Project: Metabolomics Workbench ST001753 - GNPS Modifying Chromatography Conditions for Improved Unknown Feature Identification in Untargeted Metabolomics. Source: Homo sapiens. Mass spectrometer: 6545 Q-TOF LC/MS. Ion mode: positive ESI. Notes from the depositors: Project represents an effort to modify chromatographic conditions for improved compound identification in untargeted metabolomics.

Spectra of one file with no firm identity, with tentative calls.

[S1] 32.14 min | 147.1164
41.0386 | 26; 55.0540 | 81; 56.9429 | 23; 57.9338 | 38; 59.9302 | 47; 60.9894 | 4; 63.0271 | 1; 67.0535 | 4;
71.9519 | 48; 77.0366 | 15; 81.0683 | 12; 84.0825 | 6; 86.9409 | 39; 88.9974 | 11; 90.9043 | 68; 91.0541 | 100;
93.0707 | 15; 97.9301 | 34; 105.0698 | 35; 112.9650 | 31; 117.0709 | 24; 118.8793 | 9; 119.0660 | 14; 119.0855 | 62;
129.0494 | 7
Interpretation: Best ion formula, uncertain: C11H15+. The call may need more than this one scan. Much of the strong signal is not assigned to this ion.

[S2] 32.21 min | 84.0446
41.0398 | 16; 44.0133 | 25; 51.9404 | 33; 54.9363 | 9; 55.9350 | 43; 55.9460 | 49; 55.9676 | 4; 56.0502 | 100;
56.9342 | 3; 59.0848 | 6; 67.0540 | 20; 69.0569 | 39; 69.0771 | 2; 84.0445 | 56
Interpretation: Best ion formula, uncertain: C4H6NO+. The call may need more than this one scan.

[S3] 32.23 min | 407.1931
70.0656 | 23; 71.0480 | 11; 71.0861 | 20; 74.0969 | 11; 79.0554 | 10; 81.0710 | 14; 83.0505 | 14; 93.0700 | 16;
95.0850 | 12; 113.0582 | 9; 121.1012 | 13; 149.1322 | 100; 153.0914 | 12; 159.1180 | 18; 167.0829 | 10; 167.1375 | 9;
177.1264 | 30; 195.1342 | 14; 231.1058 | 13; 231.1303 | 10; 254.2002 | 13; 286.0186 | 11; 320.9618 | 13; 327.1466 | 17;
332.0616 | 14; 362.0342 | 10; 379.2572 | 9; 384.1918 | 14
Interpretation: Low-mass fragments fit 153.0914 C9H13O2+, 149.1322 C11H17+, 121.1012 C9H13+, 95.0850 C7H11+, 93.0700 C7H9+, 74.0969 C4H12N+, 71.0861 C5H11+, 70.0656 C4H8N+. Commonly read as 70.0656 (proline immonium), though other structures fit.

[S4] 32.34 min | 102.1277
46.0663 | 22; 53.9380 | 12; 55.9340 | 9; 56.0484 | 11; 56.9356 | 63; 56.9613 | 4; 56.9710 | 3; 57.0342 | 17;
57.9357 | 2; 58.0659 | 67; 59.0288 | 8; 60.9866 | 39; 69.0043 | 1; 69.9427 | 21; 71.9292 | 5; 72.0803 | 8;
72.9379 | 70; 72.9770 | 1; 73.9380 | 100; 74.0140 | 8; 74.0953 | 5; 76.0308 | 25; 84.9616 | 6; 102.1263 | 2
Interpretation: Composition C6H16N+; not identified further. A better scan would help confirm this. Much of the strong signal is not assigned to this ion.

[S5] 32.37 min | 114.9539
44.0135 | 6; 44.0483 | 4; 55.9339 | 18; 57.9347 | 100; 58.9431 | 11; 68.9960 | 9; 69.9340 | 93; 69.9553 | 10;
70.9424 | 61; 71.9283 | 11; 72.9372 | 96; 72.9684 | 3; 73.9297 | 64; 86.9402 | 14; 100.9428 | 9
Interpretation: Reads as inorganic or metal-containing ion. (p = 0.80)

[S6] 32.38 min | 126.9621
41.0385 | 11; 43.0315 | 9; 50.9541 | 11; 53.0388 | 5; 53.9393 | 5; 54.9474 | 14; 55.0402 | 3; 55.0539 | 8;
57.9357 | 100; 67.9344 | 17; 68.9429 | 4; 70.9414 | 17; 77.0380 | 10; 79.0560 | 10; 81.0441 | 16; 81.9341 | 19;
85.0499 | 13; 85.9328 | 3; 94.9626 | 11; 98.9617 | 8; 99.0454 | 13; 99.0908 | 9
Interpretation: Reads as inorganic or metal-containing ion. A better scan would help confirm this. (p = 0.78)

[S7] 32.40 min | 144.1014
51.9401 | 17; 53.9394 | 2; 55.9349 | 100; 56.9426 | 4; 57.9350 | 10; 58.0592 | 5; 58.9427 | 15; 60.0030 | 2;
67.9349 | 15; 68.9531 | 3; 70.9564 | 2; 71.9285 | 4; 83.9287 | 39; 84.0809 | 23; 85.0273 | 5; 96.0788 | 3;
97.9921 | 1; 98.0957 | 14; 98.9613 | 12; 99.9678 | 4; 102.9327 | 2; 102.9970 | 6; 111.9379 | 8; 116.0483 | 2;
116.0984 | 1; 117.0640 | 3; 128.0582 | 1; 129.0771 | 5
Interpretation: Best ion formula, uncertain: C7H14NO2+. The call may need more than this one scan. Much of the strong signal is not assigned to this ion.

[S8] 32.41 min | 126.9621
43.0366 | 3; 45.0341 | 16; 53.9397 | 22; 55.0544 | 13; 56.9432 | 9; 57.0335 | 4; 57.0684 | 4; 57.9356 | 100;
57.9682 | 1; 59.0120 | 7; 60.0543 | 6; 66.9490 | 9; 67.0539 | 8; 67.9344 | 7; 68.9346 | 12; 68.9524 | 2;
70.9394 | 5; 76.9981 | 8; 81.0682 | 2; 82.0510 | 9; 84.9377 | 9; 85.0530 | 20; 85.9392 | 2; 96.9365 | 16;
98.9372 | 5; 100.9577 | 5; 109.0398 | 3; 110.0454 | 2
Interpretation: Reads as inorganic or metal-containing ion. A better scan would help confirm this. (p = 0.78)

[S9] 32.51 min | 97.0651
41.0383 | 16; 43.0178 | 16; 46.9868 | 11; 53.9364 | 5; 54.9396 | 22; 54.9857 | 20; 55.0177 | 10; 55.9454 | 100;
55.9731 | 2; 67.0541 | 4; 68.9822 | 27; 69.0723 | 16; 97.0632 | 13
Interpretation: Best ion formula, uncertain: C6H9O+. The call may need more than this one scan. Much of the strong signal is not assigned to this ion.

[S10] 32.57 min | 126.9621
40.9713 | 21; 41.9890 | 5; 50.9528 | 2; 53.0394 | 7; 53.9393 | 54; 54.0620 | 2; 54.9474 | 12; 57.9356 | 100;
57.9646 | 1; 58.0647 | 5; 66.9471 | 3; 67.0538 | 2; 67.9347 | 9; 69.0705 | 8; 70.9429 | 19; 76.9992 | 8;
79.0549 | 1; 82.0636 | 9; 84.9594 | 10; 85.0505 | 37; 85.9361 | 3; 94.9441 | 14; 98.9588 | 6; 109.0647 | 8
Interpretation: Reads as inorganic or metal-containing ion. (p = 0.80)

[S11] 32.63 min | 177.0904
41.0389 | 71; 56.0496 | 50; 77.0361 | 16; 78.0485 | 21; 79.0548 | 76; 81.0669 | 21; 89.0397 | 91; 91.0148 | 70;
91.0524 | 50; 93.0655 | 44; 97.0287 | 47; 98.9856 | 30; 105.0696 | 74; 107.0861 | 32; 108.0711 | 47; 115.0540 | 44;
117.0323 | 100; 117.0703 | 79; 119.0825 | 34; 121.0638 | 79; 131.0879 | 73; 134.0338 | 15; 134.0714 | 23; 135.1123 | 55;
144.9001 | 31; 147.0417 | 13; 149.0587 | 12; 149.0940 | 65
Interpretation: Best ion formula, uncertain: C11H13O2+.

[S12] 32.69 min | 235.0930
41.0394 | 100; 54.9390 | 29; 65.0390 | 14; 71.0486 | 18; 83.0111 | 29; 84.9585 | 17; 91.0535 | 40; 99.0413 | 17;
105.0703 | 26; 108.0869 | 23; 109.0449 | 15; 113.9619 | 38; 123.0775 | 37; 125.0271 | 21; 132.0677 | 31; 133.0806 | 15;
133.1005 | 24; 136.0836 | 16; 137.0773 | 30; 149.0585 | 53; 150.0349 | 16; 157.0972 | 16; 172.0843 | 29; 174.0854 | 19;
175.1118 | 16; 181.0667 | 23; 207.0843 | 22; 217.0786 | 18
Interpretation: Low-mass fragments fit 157.0972 C7H13N2O2+, 133.1005 C10H13+, 105.0703 C8H9+, 91.0535 C7H7+, 65.0390 C5H5+. Commonly read as 91.0535 (benzyl or tropylium), though other structures fit.

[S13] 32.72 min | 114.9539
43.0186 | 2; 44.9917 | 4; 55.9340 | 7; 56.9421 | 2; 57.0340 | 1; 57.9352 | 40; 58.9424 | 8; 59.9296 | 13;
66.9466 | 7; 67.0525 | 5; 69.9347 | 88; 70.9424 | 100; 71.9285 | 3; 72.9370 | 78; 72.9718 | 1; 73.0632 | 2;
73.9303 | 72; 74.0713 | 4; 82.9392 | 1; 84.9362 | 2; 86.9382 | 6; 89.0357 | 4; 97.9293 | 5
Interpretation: Reads as inorganic or metal-containing ion. (p = 0.80)

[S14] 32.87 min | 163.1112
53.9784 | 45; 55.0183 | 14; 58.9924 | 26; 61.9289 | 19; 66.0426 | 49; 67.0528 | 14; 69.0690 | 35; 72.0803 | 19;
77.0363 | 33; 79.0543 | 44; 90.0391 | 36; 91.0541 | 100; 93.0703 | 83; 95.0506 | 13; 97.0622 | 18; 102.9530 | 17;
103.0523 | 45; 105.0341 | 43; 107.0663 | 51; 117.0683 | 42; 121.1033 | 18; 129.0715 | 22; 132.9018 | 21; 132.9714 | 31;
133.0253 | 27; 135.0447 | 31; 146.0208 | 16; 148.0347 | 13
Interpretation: Composition C11H15O+; not identified further. Much of the strong signal is not assigned to this ion.

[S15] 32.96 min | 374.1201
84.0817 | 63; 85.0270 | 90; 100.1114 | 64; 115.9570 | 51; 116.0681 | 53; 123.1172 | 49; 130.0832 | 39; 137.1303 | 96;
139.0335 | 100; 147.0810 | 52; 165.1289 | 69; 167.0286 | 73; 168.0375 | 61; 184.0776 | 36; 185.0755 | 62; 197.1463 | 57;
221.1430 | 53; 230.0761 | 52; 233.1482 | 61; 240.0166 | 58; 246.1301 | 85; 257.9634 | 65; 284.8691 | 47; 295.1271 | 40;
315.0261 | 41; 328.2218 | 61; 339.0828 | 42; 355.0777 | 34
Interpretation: Neutral losses: H2O + NH3 to 339.0828. Low-mass fragments fit 123.1172 C9H15+, 100.1114 C6H14N+.

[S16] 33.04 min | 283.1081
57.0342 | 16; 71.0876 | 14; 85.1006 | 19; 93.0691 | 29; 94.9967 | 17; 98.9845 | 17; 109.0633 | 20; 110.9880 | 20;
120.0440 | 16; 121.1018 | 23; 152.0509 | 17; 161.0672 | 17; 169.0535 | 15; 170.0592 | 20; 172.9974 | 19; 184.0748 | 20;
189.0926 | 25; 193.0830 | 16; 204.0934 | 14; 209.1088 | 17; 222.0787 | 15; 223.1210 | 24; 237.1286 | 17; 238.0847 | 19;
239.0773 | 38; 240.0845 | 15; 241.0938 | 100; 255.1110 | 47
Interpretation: Neutral losses: C2H2O3 to 209.1088. Low-mass fragments fit 121.1018 C9H13+, 93.0691 C7H9+, 85.1006 C6H13+, 57.0342 C3H5O+.

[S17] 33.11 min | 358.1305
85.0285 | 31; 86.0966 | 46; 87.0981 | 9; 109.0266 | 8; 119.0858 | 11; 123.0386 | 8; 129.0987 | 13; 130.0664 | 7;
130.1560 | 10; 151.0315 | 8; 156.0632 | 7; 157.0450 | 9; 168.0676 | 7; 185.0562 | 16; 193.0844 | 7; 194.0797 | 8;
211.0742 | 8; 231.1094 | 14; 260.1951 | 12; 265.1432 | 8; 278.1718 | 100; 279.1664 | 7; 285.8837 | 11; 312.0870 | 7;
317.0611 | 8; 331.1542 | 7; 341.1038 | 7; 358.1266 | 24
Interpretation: Low-mass fragments fit 119.0858 C9H11+, 86.0966 C5H12N+, 85.0285 C4H5O2+. Commonly read as 86.0966 (leucine or isoleucine immonium), though other structures fit.

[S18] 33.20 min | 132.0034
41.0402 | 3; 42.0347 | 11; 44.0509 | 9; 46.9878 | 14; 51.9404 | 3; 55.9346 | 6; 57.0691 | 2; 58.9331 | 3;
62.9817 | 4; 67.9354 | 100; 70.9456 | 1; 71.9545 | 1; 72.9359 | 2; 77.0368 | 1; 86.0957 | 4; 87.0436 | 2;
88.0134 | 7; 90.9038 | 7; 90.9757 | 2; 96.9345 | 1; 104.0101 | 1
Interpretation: Reads as inorganic or metal-containing ion. (p = 0.80)

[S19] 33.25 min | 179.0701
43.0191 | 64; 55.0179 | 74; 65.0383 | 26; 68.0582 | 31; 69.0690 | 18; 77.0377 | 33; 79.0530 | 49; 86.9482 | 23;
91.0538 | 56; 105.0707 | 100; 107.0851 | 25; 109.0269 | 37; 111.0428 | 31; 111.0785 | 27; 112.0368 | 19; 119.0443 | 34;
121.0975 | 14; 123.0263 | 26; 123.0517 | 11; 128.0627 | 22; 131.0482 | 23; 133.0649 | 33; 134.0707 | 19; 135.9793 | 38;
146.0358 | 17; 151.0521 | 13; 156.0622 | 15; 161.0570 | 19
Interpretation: Composition C10H11O3+; not identified further.
